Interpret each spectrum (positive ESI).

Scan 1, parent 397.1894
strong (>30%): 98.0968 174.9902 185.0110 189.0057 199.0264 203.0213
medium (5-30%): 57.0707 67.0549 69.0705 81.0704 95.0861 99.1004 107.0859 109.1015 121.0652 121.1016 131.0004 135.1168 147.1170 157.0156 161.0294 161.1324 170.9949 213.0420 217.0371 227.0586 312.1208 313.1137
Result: Fragments with one fitting formula: 161.1324 C12H17+, 147.1170 C11H15+, 121.0652 C8H9O+, 109.1015 C8H13+, 107.0859 C8H11+, 98.0968 C6H12N+, 95.0861 C7H11+, 81.0704 C6H9+, 69.0705 C5H9+, 67.0549 C5H7+, 57.0707 C4H9+. Formula: undetermined. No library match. Elutes at 410 s.

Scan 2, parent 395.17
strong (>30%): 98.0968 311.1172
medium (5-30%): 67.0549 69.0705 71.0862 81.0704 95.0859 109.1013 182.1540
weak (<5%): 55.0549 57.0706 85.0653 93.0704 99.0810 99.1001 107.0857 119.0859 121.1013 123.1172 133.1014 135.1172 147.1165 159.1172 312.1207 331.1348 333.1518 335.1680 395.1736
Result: Fragments with one fitting formula: 109.1013 C8H13+, 98.0968 C6H12N+, 95.0859 C7H11+, 81.0704 C6H9+, 71.0862 C5H11+, 69.0705 C5H9+, 67.0549 C5H7+. Formula: undetermined. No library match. Elutes at 410 s.

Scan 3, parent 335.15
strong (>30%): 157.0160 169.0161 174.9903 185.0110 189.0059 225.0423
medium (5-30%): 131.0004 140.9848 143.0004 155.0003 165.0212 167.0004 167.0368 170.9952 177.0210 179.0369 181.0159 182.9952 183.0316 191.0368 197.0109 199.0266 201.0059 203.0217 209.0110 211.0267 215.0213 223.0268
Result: Probably not a sample metabolite as such: nickel adduct ion, NiC16H27N3O+. Elutes at 413 s.

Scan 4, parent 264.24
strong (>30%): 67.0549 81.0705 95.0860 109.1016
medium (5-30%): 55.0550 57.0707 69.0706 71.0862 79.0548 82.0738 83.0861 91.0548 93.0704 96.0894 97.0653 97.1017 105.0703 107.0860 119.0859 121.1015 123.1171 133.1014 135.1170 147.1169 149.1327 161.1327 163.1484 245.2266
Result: The ion is C18H31O+. Likely class: Fatty Acyls. What was isolated is the M+1 isotope of that ion. Elutes at 414 s.

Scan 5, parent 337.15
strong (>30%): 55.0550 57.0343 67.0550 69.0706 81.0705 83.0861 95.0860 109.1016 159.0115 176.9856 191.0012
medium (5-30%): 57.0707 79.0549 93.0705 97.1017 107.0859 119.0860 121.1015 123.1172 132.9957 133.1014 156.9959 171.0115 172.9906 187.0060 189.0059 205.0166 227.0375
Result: Fragments with one fitting formula: 123.1172 C9H15+, 119.0860 C9H11+, 109.1016 C8H13+, 107.0859 C8H11+, 97.1017 C7H13+, 95.0860 C7H11+, 93.0705 C7H9+, 83.0861 C6H11+, 81.0705 C6H9+, 79.0549 C6H7+, 69.0706 C5H9+, 67.0550 C5H7+, 57.0707 C4H9+, 57.0343 C3H5O+, 55.0550 C4H7+. Formula: undetermined. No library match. Elutes at 414 s.

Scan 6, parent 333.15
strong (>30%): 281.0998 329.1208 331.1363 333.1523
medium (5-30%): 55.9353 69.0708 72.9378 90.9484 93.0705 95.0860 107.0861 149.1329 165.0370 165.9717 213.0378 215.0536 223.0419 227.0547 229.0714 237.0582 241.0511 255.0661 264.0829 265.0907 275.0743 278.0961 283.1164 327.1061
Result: Probably not a sample metabolite as such: iron adduct ion, FeC16H27N3O+. This scan alone may not settle the call. Elutes at 414 s.

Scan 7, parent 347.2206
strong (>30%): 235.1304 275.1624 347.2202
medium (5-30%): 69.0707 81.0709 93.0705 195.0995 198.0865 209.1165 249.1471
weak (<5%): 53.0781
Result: Fragments with one fitting formula: 93.0705 C7H9+, 69.0707 C5H9+. Formula: undetermined. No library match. Elutes at 414 s.

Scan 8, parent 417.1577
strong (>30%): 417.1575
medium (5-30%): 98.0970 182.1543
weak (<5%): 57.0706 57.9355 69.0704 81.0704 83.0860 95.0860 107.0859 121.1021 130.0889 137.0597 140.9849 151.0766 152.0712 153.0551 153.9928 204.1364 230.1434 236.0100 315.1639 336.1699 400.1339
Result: Fragments with one fitting formula: 153.0551 C8H9O3+, 98.0970 C6H12N+, 81.0704 C6H9+. Formula: undetermined. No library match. Elutes at 415 s.

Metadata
Sample origin: Euphorbiaceae
Instrument: Q-Exactive Plus
Preparation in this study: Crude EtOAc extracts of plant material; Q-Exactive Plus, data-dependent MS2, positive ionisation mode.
Extract: ethyl acetate
Material: plant crude extract
Method: Q-Exactive Plus, ddMS2, positive mode
Setting: New Caledonia
Title: New Caledonian Euphorbiaceae part1
Repository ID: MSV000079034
